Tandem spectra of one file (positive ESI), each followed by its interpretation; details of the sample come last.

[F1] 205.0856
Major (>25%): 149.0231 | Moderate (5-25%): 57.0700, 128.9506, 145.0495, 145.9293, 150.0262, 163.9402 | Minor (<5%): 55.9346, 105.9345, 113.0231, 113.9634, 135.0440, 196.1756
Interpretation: [M+H-H2O]+ of C12H14O4; a weak lead is Monobutyl phthalate, CCCCOC(=O)c1ccccc1C(=O)O or something close to it. Confidence 0.66. Retention 7.9 min.
Chance of each structure for C12H14O4 [M+H-H2O]+: Monobutyl phthalate, CCCCOC(=O)c1ccccc1C(=O)O: 0.26; something else: 0.74
Peaks: m/z 57.0700 C4H9+; m/z 149.0231 C8H5O3+

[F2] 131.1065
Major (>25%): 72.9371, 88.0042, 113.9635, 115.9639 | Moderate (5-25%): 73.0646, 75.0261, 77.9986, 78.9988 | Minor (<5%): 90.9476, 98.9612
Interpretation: C7H15O2+; most likely C7H14O2 as [M+H]+. No structure assigned. Much of the strong signal is not assigned to this ion. Retention 7.9 min.

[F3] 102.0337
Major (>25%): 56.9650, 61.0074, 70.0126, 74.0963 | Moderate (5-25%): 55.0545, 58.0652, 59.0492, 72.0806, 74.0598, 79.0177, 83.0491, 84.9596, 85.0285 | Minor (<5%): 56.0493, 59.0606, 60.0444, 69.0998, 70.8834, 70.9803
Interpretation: No confident match or formula. Retention 8.0 min.

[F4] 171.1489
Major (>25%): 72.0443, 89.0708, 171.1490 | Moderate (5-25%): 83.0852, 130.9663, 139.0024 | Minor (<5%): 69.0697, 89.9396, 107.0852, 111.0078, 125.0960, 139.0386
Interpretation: [M+H]+ of C9H18N2O; a weak lead is 3-Cyclohexyl-1,1-dimethylurea, CN(C)C(=O)NC1CCCCC1 or something close to it. Confidence 0.55. Retention 8.0 min.
Chance of each structure for C9H18N2O [M+H]+: 3-Cyclohexyl-1,1-dimethylurea, CN(C)C(=O)NC1CCCCC1: 0.32; something else: 0.68
Peaks: m/z 72.0443 C3H6NO+; m/z 83.0852 C6H11+; m/z 89.0708 C3H9N2O+; m/z 107.0852 C8H11+; m/z 125.0960 C8H13O+; m/z 171.1490 precursor

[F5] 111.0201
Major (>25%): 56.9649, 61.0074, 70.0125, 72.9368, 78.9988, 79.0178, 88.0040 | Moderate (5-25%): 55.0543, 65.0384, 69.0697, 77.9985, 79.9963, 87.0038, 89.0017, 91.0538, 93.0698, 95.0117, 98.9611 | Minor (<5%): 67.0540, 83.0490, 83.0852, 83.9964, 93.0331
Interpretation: No confident match or formula. Retention 8.0 min.

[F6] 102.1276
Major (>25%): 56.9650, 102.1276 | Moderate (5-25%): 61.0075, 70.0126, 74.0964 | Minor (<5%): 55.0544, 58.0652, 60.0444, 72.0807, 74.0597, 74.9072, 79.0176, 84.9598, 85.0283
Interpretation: Composition C6H16N+; not identified further. Retention 8.0 min.

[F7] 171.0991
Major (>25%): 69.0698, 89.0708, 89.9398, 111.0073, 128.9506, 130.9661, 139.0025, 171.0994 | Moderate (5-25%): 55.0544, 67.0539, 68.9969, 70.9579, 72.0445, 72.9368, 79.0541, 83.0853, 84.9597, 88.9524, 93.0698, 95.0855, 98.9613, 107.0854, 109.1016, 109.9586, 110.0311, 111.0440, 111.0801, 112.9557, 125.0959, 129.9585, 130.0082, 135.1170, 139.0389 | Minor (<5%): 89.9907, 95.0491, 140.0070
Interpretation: Fragments with one fitting formula: 111.0440 C6H7O2+. Retention 8.0 min.

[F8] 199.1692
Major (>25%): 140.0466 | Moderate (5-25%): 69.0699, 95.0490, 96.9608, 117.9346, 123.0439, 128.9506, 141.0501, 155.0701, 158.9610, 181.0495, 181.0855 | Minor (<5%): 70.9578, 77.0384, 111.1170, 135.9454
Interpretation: C12H23O2+; most likely C12H22O2 as [M+H]+. No structure assigned. Much of the strong signal is not assigned to this ion. Retention 8.0 min.

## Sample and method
Organisms in the study include: Bacteria, Fungi
Acquired on: Q Exactive Plus
Material: wood shavings extract
Extract: 50% methanol soak
Method: reverse phase LC-MS/MS, Q Exactive Plus
Study: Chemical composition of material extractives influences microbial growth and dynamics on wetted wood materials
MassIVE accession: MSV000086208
